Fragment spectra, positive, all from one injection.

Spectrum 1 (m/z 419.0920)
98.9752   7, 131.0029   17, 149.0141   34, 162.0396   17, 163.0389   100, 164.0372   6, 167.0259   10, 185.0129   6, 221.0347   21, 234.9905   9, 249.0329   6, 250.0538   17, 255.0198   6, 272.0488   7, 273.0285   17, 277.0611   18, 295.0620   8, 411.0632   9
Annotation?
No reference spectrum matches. Candidate ion formulas, none certain: C19H19N2O7S+, score 0.36. RT 127 s.

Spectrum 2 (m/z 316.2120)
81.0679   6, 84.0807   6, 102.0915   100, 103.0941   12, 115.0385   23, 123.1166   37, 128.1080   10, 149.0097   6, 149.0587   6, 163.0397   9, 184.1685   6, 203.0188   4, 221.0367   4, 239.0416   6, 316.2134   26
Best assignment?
Ion C16H30NO5+, likely [M+H]+ of C16H29NO5; structure open. Class: Fatty Acyls. RT 138 s.
Possible structures for C16H29NO5 [M+H]+ (probability): COC(=O)CCC(=O)OCCN1C(C)(C)CC(O)CC1(C)C: 0.11; CC1(C)CC(OC(=O)CCCC(=O)O)CC(C)(C)N1CCO (in silico): 0.03; COC(=O)CCC(=O)OC1CC(C)(C)N(CCO)C(C)(C)C1 (in silico): 0.03; something else: 0.83
Peak formulas, by exact mass: 316.2134 = C16H30NO5+ (precursor); 163.0397 = C9H7O3+; 128.1080 = C7H14NO+; 123.1166 = C9H15+; 115.0385 = C5H7O3+; 102.0915 = C5H12NO+; 84.0807 = C5H10N+

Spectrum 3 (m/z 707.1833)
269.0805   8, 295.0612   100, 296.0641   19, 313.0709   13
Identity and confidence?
Tentatively O=C(OC1CC(O)(C(=O)O)CC(O)C1O)C1=Cc2cc(O)c(O)cc2C(c2ccc(O)c(O)c2)C1C(=O)OC1CC(O)(C(=O)O)CC(O)C1O (C32H34O18, [M+H]+). Class: Aryltetralin lignans. RT 141 s.
Possible structures for C32H34O18 [M+H]+ (probability): O=C(OC1CC(O)(C(=O)O)CC(O)C1O)C1=Cc2cc(O)c(O)cc2C(c2ccc(O)c(O)c2)C1C(=O)OC1CC(O)(C(=O)O)CC(O)C1O: 0.51; O=C(C=Cc1cc(O)c2c(c1)C(c1ccc(O)c(O)c1)C(C(=O)OC1CC(O)(C(=O)O)CC(O)C1O)O2)OC1CC(O)(C(=O)O)CC(O)C1O: 0.04; O=C(C=Cc1ccc(O)c2c1C(C(=O)OC1CC(O)(C(=O)O)CC(O)C1O)C(c1ccc(O)c(O)c1)O2)OC1CC(O)(C(=O)O)CC(O)C1O: 0.04; O=C(C=Cc1cc(O)c2c(c1)C(C(=O)OC1CC(O)(C(=O)O)CC(O)C1O)C(c1ccc(O)c(O)c1)O2)OC1CC(O)(C(=O)O)CC(O)C1O: 0.03; something else: 0.38
Peak formulas, by exact mass: 313.0709 = C17H13O6+; 295.0612 = C17H11O5+; 269.0805 = C16H13O4+

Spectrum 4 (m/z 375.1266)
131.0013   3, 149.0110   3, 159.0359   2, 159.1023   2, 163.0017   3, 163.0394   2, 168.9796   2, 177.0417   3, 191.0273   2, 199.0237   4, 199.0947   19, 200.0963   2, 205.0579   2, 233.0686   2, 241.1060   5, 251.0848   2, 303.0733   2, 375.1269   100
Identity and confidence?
Ion C14H24NaO10+, likely [M+Na]+ of C14H24O10; structure open. This scan alone may not settle the call. RT 154 s.
Peak formulas, by exact mass: 375.1269 = C14H24NaO10+ (precursor); 241.1060 = C10H18NaO5+; 199.0947 = C8H16NaO4+; 199.0237 = C8H7O6+; 163.0394 = C9H7O3+; 159.1023 = C8H15O3+

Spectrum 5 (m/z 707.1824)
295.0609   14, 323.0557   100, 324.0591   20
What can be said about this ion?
Best ion formula, uncertain: C32H35O18+. RT 176 s.
Peak formulas, by exact mass: 323.0557 = C18H11O6+; 295.0609 = C17H11O5+

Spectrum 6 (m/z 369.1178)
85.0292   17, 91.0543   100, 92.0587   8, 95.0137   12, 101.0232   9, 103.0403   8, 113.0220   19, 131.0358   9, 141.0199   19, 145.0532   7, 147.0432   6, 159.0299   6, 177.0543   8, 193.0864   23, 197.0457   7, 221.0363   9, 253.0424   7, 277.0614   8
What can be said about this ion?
Composition C17H21O9+; not identified further. Class: Organooxygen compounds. This scan alone may not settle the call. RT 177 s.
Peak formulas, by exact mass: 197.0457 = C9H9O5+; 193.0864 = C11H13O3+; 177.0543 = C10H9O3+; 159.0299 = C6H7O5+; 101.0232 = C4H5O3+; 95.0137 = C5H3O2+; 91.0543 = C7H7+; 85.0292 = C4H5O2+

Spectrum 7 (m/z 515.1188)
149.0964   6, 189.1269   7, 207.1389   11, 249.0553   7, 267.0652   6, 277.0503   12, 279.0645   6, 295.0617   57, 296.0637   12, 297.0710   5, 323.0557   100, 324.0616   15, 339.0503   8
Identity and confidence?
Ion C25H23O12+, likely [M+H]+ of C25H22O12; structure open. RT 178 s.
Peak formulas, by exact mass: 339.0503 = C18H11O7+; 323.0557 = C18H11O6+; 295.0617 = C17H11O5+; 279.0645 = C17H11O4+; 277.0503 = C17H9O4+; 267.0652 = C16H11O4+; 249.0553 = C16H9O3+; 189.1269 = C13H17O+; 149.0964 = C10H13O+

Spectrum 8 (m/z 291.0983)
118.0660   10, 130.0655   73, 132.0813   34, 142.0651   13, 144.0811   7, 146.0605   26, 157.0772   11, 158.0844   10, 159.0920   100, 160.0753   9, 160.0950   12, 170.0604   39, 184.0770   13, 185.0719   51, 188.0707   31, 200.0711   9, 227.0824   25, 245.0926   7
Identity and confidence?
Tentatively Malonyltryptophan, O=C(O)CC(=O)NC(Cc1c[nH]c2ccccc12)C(=O)O (C14H14N2O5, [M+H]+). RT 188 s.
Possible structures for C14H14N2O5 [M+H]+ (probability): Malonyltryptophan, O=C(O)CC(=O)NC(Cc1c[nH]c2ccccc12)C(=O)O: 0.66; something else: 0.34
Peak formulas, by exact mass: 245.0926 = C13H13N2O3+ loss of CH2O2; 227.0824 = C13H11N2O2+ loss of CH2O2 + H2O; 200.0711 = C12H10NO2+ loss of C2H5NO3; 188.0707 = C11H10NO2+; 185.0719 = C11H9N2O+; 184.0770 = C12H10NO+; 170.0604 = C11H8NO+; 160.0753 = C10H10NO+; 159.0920 = C10H11N2+; 158.0844 = C10H10N2+•; 157.0772 = C10H9N2+; 146.0605 = C9H8NO+; 144.0811 = C10H10N+; 142.0651 = C10H8N+; 132.0813 = C9H10N+; 130.0655 = C9H8N+; 118.0660 = C8H8N+

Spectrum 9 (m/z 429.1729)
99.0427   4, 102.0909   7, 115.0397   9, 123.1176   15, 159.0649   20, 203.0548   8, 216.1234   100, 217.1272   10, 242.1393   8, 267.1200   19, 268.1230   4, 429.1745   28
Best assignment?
Composition C18H30NaO10+; not identified further. This scan alone may not settle the call. Some main peaks are unassigned, so the spectrum may be mixed. RT 203 s.

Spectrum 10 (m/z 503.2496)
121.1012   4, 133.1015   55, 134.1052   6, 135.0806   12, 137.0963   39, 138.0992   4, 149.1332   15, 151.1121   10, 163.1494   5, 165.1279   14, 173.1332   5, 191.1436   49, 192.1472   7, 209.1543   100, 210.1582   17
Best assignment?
Tentatively CC1=C(C=CC(C)OC2OC(COC3OCC(O)C(O)C3O)C(O)C(O)C2O)C(C)(C)CC(=O)C1 or a related isomer (C24H38O11, [M+H]+). RT 205 s.
Possible structures for C24H38O11 [M+H]+ (probability): CC1=C(C=CC(C)OC2OC(COC3OCC(O)C(O)C3O)C(O)C(O)C2O)C(C)(C)CC(=O)C1: 0.25; CC1=CC(=O)CC(C)(C)C1C=CC(C)OC1OC(COC2OC(CO)C(O)C2O)C(O)C(O)C1O: 0.07; CC1=C(C=CC(C)OC2OC(CO)C(O)C(O)C2OC2OCC(O)(CO)C2O)C(C)(C)CC(=O)C1: 0.05; 3-Oxo-alpha-ionol 9-[apiosyl-(1->6)-glucoside], CC1=CC(=O)CC(C)(C)C1C=CC(C)OC1OC(COC2OCC(O)(CO)C2O)C(O)C(O)C1O: 0.03; something else: 0.60
Peak formulas, by exact mass: 209.1543 = C13H21O2+; 191.1436 = C13H19O+; 173.1332 = C13H17+; 165.1279 = C11H17O+; 163.1494 = C12H19+; 151.1121 = C10H15O+; 149.1332 = C11H17+; 137.0963 = C9H13O+; 135.0806 = C9H11O+; 133.1015 = C10H13+; 121.1012 = C9H13+

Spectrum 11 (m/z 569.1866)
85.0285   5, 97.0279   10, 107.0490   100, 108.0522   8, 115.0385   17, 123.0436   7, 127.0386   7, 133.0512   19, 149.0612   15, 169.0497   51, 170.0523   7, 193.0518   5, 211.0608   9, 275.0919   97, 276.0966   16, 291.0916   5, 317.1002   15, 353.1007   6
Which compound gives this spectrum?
Ion C26H33O14+, likely [M+H]+ of C26H32O14; structure open. Class: Flavonoids. RT 210 s.
Possible structures for C26H32O14 [M+H]+ (probability): O=C(CCc1ccc(O)cc1)c1c(O)cc(O)cc1OC1OC(COC2OCC(O)C(O)C2O)C(O)C(O)C1O: 0.30; Phloretin xylosyl-galactoside, O=C(CCc1ccc(O)cc1)c1c(O)cc(O)cc1OC1OC(CO)C(O)C(O)C1OC1OC(CO)C(O)C1O: 0.04; something else: 0.66
Peak formulas, by exact mass: 291.0916 = C8H19O11+; 275.0919 = C15H15O5+; 211.0608 = C10H11O5+; 169.0497 = C8H9O4+; 127.0386 = C6H7O3+; 123.0436 = C7H7O2+; 115.0385 = C5H7O3+; 107.0490 = C7H7O+; 97.0279 = C5H5O2+; 85.0285 = C4H5O2+

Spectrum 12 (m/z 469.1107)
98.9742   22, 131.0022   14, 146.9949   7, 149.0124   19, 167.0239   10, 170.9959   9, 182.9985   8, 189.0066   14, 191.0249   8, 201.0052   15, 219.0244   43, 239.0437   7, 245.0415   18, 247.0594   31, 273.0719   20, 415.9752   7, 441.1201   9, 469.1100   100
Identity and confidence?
Composition C22H22NaO10+; not identified further. This ion alone may not settle the call. RT 276 s.

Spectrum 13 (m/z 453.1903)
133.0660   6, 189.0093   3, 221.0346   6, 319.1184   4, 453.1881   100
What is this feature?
Best ion formula, uncertain: C24H30NaO7+. This scan alone may not settle the call. RT 331 s.
Peak formulas, by exact mass: 453.1881 = C24H30NaO7+ (precursor); 319.1184 = C17H19O6+; 133.0660 = C9H9O+

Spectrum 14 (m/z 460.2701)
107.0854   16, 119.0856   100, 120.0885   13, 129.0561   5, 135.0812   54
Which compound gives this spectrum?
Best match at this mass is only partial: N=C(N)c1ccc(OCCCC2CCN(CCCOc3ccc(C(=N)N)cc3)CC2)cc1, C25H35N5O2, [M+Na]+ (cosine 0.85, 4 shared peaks). Formula: undetermined. By mass alone: 135.0812 C9H11O+, 119.0856 C9H11+, 107.0854 C8H11+. RT 350 s.

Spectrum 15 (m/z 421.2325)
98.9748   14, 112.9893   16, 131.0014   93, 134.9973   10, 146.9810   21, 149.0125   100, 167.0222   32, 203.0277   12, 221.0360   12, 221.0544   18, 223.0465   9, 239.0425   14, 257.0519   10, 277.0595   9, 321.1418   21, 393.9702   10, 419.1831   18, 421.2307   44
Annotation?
Likely Tri(butoxyethyl)phosphate, CCCCOCCOP(=O)(OCCOCCCC)OCCOCCCC (C18H39O7P, [M+Na]+). This scan alone may not settle the call. RT 411 s.
Possible structures for C18H39O7P [M+Na]+ (probability): Tri(butoxyethyl)phosphate, CCCCOCCOP(=O)(OCCOCCCC)OCCOCCCC: 0.85; something else: 0.15
Peak formulas, by exact mass: 421.2307 = C18H39NaO7P+ (precursor); 221.0544 = C6H15NaO5P+

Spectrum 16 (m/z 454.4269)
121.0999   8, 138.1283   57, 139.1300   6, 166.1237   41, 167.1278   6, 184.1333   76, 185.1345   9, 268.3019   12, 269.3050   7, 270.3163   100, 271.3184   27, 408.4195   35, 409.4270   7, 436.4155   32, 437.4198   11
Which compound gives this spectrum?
Tentatively 10-(octadecylamino)-10-oxodecanoic acid, CCCCCCCCCCCCCCCCCCNC(=O)CCCCCCCCC(=O)O or a related isomer (C28H55NO3, [M+H]+). Class: Fatty Acyls. RT 555 s.
Possible structures for C28H55NO3 [M+H]+ (probability): 10-(octadecylamino)-10-oxodecanoic acid, CCCCCCCCCCCCCCCCCCNC(=O)CCCCCCCCC(=O)O: 0.69; something else: 0.31
Peak formulas, by exact mass: 436.4155 = C28H54NO2+ loss of H2O; 408.4195 = C27H54NO+ loss of CH2O2; 270.3163 = C18H40N+; 268.3019 = C18H38N+; 184.1333 = C10H18NO2+; 166.1237 = C10H16NO+; 138.1283 = C9H16N+

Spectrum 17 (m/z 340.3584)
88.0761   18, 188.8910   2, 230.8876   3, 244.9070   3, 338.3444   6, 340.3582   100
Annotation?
Ion C22H46NO+, likely [M+H]+ of C22H45NO; structure open. RT 572 s.
Possible structures for C22H45NO [M+H]+ (probability): 4-octadecylmorpholine, CCCCCCCCCCCCCCCCCCN1CCOCC1: 0.12; something else: 0.88
Peak formulas, by exact mass: 340.3582 = C22H46NO+ (precursor); 88.0761 = C4H10NO+

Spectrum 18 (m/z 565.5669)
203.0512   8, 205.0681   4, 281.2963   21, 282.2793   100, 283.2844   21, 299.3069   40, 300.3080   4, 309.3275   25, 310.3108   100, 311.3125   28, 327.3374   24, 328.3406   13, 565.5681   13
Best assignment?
Likely N-[2-(hexadecanoylamino)ethyl]octadecanamide, CCCCCCCCCCCCCCCCCC(=O)NCCNC(=O)CCCCCCCCCCCCCCC or a close isomer (C36H72N2O2, [M+H]+). Class: Fatty Acyls. RT 589 s.
Possible structures for C36H72N2O2 [M+H]+ (probability): N-[2-(hexadecanoylamino)ethyl]octadecanamide, CCCCCCCCCCCCCCCCCC(=O)NCCNC(=O)CCCCCCCCCCCCCCC: 0.73; something else: 0.27
Peak formulas, by exact mass: 565.5681 = C36H73N2O2+ (precursor); 327.3374 = C20H43N2O+; 310.3108 = C20H40NO+; 309.3275 = C20H41N2+; 299.3069 = C18H39N2O+; 282.2793 = C18H36NO+; 281.2963 = C18H37N2+

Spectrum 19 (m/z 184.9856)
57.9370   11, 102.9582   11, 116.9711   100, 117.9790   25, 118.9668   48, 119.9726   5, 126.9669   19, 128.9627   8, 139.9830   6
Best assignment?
Likely inorganic or metal-containing ion. RT 597 s.

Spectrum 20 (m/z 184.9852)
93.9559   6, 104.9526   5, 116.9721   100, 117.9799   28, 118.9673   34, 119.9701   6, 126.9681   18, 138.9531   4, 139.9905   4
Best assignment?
Likely inorganic or metal-containing ion. RT 602 s.

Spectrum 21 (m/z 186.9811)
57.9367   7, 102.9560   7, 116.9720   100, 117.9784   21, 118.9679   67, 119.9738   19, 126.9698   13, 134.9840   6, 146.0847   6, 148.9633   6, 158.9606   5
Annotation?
Likely inorganic or metal-containing ion. RT 605 s.

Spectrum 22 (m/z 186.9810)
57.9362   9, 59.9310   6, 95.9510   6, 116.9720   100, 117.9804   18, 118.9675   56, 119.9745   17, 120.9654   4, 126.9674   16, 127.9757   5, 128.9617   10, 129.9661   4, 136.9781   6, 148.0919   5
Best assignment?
Likely inorganic or metal-containing ion. RT 617 s.

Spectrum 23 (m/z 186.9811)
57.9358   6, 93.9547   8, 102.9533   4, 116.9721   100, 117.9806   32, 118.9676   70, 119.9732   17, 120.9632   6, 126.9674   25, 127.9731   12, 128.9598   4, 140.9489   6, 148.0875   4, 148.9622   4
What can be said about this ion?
Likely inorganic or metal-containing ion. RT 625 s.

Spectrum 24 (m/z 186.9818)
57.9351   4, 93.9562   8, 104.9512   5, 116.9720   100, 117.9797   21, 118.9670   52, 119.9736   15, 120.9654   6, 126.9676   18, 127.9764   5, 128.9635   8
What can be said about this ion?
Likely inorganic or metal-containing ion. RT 628 s.

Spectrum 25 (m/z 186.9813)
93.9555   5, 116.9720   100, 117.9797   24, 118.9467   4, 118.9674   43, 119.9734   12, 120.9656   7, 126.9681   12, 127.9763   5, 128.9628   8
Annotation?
Likely inorganic or metal-containing ion. RT 631 s.

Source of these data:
Source given for the study: food metagenome
Acquired on: maXis
Extract: methanol
Strain: apple variety Fuji
Material: supernatant from fermenting juice
Method: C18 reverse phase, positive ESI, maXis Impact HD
Time: day 21 of fermentation
Latitude and longitude as deposited: 33.07 N, 116.59 W
Study: GFOP - Food - Plate1-26;28
Accession: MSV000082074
